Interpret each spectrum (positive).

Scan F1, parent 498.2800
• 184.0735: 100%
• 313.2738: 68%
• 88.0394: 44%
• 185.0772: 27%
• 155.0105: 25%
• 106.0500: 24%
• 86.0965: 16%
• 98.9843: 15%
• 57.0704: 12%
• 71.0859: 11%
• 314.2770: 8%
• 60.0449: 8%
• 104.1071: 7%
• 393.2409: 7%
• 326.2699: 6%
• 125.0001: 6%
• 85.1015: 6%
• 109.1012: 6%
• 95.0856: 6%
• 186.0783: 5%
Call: Small ions: 109.1012 C8H13+, 106.0500 C3H8NO3+, 104.1071 C5H14NO+, 95.0856 C7H11+, 88.0394 C3H6NO2+, 86.0965 C5H12N+, 85.1015 C6H13+, 71.0859 C5H11+, 60.0449 C2H6NO+, 57.0704 C4H9+. Retention 6.2 min.

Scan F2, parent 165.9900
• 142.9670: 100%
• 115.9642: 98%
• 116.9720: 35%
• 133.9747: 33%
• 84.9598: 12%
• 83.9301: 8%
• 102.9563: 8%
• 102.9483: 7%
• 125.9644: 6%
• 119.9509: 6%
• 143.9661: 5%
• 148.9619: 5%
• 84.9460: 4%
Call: Likely inorganic or metal-containing ion. Retention 6.1 min.

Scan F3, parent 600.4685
• 89.0599: 100% = C4H9O2+
• 133.0861: 66% = C6H13O3+
• 177.1125: 18% = C8H17O4+
• 415.2544: 11% = C18H39O10+
• 87.0443: 5% = C4H7O2+
Call: Likely Polidocanol, CCCCCCCCCCCCOCCOCCOCCOCCOCCOCCOCCOCCOCCO or a close isomer (C30H62O10, [M+NH4]+). Retention 6.8 min.
Ranked candidates for C30H62O10 [M+NH4]+: Polidocanol, CCCCCCCCCCCCOCCOCCOCCOCCOCCOCCOCCOCCOCCO: 0.86 | other: 0.14

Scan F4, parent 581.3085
• 155.0105: 100% = C3H8O5P+
• 104.1070: 59%
• 339.2887: 48% = C21H39O3+
• 98.9842: 36% = H4O4P+
• 81.0700: 19% = C6H9+
• 109.1012: 9% = C8H13+
• 83.0858: 8% = C6H11+
• 265.2511: 8%
• 121.1016: 7% = C9H13+
• 97.1018: 7% = C7H13+
• 69.0702: 7% = C5H9+
• 67.0545: 6% = C5H7+
• 95.0857: 6% = C7H11+
• 340.2914: 6%
• 198.9673: 5%
• 135.1165: 5% = C10H15+
• 111.1165: 5% = C8H15+
• 307.8955: 5%
• 93.0704: 5% = C7H9+
• 486.0425: 5%
• 390.8987: 5%
• 107.0850: 4% = C8H11+
Call: A weak lead: LPI 18:1, C27H51O12P, [M+H-H2O]+. Retention 6.3 min.

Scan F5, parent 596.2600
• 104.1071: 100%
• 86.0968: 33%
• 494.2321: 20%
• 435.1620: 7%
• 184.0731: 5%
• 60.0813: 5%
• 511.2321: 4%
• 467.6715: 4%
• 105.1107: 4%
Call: Small ions: 104.1071 C5H14NO+, 86.0968 C5H12N+. Retention 6.3 min.

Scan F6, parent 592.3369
• 104.1071: 100% = C5H14NO+
• 533.2621: 24%
• 86.0967: 18% = C5H12N+
• 146.9820: 14% = C2H5NaO4P+
Call: A weak lead: LPC 22:5, C30H52NO7P, [M+Na]+. Retention 6.2 min.

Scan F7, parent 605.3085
• 155.0105: 100% = C3H8O5P+
• 289.2520: 48% = C20H33O+
• 98.9842: 41% = H4O4P+
• 121.1012: 33% = C9H13+
• 104.1069: 29%
• 271.2420: 27% = C20H31+
• 363.2893: 27% = C23H39O3+
• 67.0545: 12% = C5H7+
• 95.0858: 12% = C7H11+
• 107.0852: 12% = C8H11+
• 109.1013: 11% = C8H13+
• 131.0855: 10% = C10H11+
• 81.0701: 10% = C6H9+
• 149.1317: 8% = C11H17+
• 511.5072: 8%
• 93.0698: 8% = C7H9+
• 342.7267: 7%
• 406.1367: 7%
• 195.2284: 7%
• 163.1485: 7% = C12H19+
• 294.9698: 7%
• 256.7301: 6%
Call: Best ion formula, uncertain: C29H50O11P+. Retention 6.1 min.

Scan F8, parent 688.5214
• 89.0598: 100% = C4H9O2+
• 133.0861: 55% = C6H13O3+
• 177.1125: 17% = C8H17O4+
• 87.0442: 8% = C4H7O2+
• 263.9966: 4%
Call: C34H74NO12+; most likely C34H70O12 as [M+NH4]+. No structure assigned. Class: Organooxygen compounds. Retention 6.8 min.
Ranked candidates for C34H70O12 [M+NH4]+: CCCCCCCCCCCCOCCOCCOCCOCCOCCOCCOCCOCCOCCOCCOCCO: 0.36 | CCCCCCCCCCC(C)OCCOCCOCCOCCOCCOCCOCCOCCOCCOCCOCCO (in silico): 0.04 | other: 0.60

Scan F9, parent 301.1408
• 301.1406: 100% = C16H22NaO4+ (precursor)
• 191.1431: 17% = C13H19O+
• 81.0699: 6% = C6H9+
• 220.1452: 5% = C14H20O2+•
• 93.0701: 5% = C7H9+
• 95.0856: 4% = C7H11+
• 51.0455: 3%
Call: Best ion formula, uncertain: C16H22NaO4+. A better scan would help confirm this. Retention 6.6 min.

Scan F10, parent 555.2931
• 155.0106: 100% = C3H8O5P+
• 313.2739: 55% = C19H37O3+
• 98.9844: 27% = H4O4P+
• 57.0703: 18% = C4H9+
• 95.0856: 16% = C7H11+
• 71.0859: 14% = C5H11+
• 83.0858: 7% = C6H11+
• 109.1012: 7% = C8H13+
• 81.0702: 6% = C6H9+
• 317.0653: 5%
• 85.1015: 5% = C6H13+
Call: Likely the lipid LPI 16:0 (C25H49O12P, [M+H-H2O]+). Retention 6.1 min.

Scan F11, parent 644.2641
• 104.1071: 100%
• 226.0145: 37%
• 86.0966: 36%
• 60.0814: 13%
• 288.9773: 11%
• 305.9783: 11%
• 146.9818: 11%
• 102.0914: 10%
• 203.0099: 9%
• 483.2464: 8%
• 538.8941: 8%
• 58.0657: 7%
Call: Small ions: 104.1071 C5H14NO+, 102.0914 C5H12NO+, 86.0966 C5H12N+, 60.0814 C3H10N+. Tentative formulas, best first: C32H42N3O9S+ (score 0.09, explains 82%). Retention 6.4 min.

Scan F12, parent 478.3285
• 86.0966: 100% = C5H12N+
• 478.3294: 83% = C24H49NO6P+ (precursor)
• 163.0156: 38% = C5H8O4P+
• 125.0000: 26% = C2H6O4P+
• 419.2558: 14% = C21H40O6P+ (loss of C3H9N)
• 184.0740: 9% = C5H15NO4P+
• 71.0732: 7%
• 71.0858: 7% = C5H11+
• 57.0702: 7% = C4H9+
• 181.0260: 6% = C5H10O5P+
• 95.0856: 6% = C7H11+
Call: Likely the lipid LPC 16:0 (C24H50NO7P, [M+H-H2O]+). Retention 6.3 min.

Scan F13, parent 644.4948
• 89.0598: 100% = C4H9O2+
• 133.0861: 50% = C6H13O3+
• 177.1124: 13% = C8H17O4+
• 459.2774: 5%
• 87.0443: 4% = C4H7O2+
Call: C32H70NO11+; most likely C32H66O11 as [M+NH4]+. No structure assigned. Class: Organooxygen compounds. Retention 6.8 min.
Ranked candidates for C32H66O11 [M+NH4]+: CCCCCCCCCCCCOCCOCCOCCOCCOCCOCCOCCOCCOCCOCCO: 0.37 | CC(C)CC(C)CC(CC(C)C)OCCOCCOCCOCCOCCOCCOCCOCCOCCOCCO: 0.06 | CCCCCCCCCCC(C)OCCOCCOCCOCCOCCOCCOCCOCCOCCOCCO (in silico): 0.04 | other: 0.53

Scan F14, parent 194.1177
• 194.1177: 100% = C11H16NO2+ (precursor)
• 135.0441: 73% = C8H7O2+ (loss of C3H9N)
• 58.0656: 23% = C3H8N+
• 107.0492: 4% = C7H7O+ (loss of C4H9NO)
Call: Tentatively (4-carboxyphenyl)methyl-trimethylazanium, C[N+](C)(C)Cc1ccc(C(=O)O)cc1 (C11H16NO2, [M]+). Retention 6.7 min.
Ranked candidates for C11H16NO2 [M]+: (4-carboxyphenyl)methyl-trimethylazanium, C[N+](C)(C)Cc1ccc(C(=O)O)cc1: 0.58 | (3-carboxyphenyl)methyl-trimethylazanium, C[N+](C)(C)Cc1cccc(C(=O)O)c1: 0.06 | other: 0.36

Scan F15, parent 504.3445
• 86.0965: 100% = C5H12N+
• 504.3453: 85% = C26H51NO6P+ (precursor)
• 163.0157: 27% = C5H8O4P+
• 124.9999: 25% = C2H6O4P+
• 445.2730: 9% = C23H42O6P+ (loss of C3H9N)
• 184.0737: 7% = C5H15NO4P+
• 69.0703: 6% = C5H9+
• 181.0258: 5% = C5H10O5P+
Call: Best ion formula, uncertain: C26H51NO6P+. Class: Glycerophospholipids. Retention 6.4 min.

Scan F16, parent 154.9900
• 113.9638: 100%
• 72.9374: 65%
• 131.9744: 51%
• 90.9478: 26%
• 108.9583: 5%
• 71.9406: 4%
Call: Likely inorganic or metal-containing ion. Retention 6.2 min.

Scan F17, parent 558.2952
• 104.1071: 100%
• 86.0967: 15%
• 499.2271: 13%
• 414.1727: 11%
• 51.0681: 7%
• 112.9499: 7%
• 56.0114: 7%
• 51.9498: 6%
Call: Small ions: 104.1071 C5H14NO+, 86.0967 C5H12N+. Retention 6.1 min.

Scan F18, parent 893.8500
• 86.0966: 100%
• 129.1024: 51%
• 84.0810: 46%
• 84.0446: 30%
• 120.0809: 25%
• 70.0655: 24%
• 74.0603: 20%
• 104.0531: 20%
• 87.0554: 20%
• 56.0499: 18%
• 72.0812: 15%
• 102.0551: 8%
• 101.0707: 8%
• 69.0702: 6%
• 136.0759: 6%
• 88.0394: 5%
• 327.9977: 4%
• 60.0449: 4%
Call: Small ions: 136.0759 C8H10NO+, 129.1024 C6H13N2O+, 120.0809 C8H10N+, 102.0551 C4H8NO2+, 101.0707 C4H9N2O+, 87.0554 C3H7N2O+, 86.0966 C5H12N+, 84.0810 C5H10N+, 84.0446 C4H6NO+, 74.0603 C3H8NO+, 72.0812 C4H10N+, 70.0655 C4H8N+, 69.0702 C5H9+, 56.0499 C3H6N+. Retention 6.1 min.

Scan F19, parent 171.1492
• 171.1494: 100% = C9H19N2O+ (precursor)
• 89.0711: 100% = C3H9N2O+ (loss of C6H10)
• 72.0447: 69% = C3H6NO+ (loss of C6H13N)
• 83.0856: 17% = C6H11+ (loss of C3H8N2O)
• 116.9721: 13%
• 148.9776: 13%
• 55.0546: 7% = C4H7+
• 93.0576: 6%
Call: Tentatively 3-Cyclohexyl-1,1-dimethylurea, CN(C)C(=O)NC1CCCCC1 (C9H18N2O, [M+H]+). Retention 6.5 min.
Ranked candidates for C9H18N2O [M+H]+: 3-Cyclohexyl-1,1-dimethylurea, CN(C)C(=O)NC1CCCCC1: 0.59 | other: 0.41

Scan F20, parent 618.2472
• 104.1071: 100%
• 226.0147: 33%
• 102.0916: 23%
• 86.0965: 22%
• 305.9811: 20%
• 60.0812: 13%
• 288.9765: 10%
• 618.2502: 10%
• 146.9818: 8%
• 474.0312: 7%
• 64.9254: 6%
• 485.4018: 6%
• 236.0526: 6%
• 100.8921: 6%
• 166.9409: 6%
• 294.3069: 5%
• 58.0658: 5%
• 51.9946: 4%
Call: Small ions: 104.1071 C5H14NO+, 102.0916 C5H12NO+, 86.0965 C5H12N+, 60.0812 C3H10N+. Retention 6.3 min.

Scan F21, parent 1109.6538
• 104.1071: 100% = C5H14NO+
• 86.0966: 17% = C5H12N+
• 146.9819: 11% = C2H5NaO4P+
• 483.2476: 8%
• 507.2495: 7%
• 531.2478: 7%
• 542.3237: 6%
• 566.3233: 5%
Call: Best ion formula, uncertain: C56H100N2NaO14P2+. Retention 6.1 min.

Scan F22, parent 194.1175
• 194.1178: 100% = C11H16NO2+ (precursor)
• 135.0442: 67% = C8H7O2+ (loss of C3H9N)
• 58.0656: 20% = C3H8N+
• 107.0492: 4% = C7H7O+ (loss of C4H9NO)
Call: Tentatively (4-carboxyphenyl)methyl-trimethylazanium, C[N+](C)(C)Cc1ccc(C(=O)O)cc1 (C11H16NO2, [M]+). Retention 6.2 min.
Ranked candidates for C11H16NO2 [M]+: (4-carboxyphenyl)methyl-trimethylazanium, C[N+](C)(C)Cc1ccc(C(=O)O)cc1: 0.58 | (3-carboxyphenyl)methyl-trimethylazanium, C[N+](C)(C)Cc1cccc(C(=O)O)c1: 0.06 | other: 0.36

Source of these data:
Organism: Mus musculus
MS platform: Q Exactive
Material: liver
Extract: methanol-water (1:1)
Method: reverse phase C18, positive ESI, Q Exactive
Title: ABX 3D Mouse Plates 1-16
MassIVE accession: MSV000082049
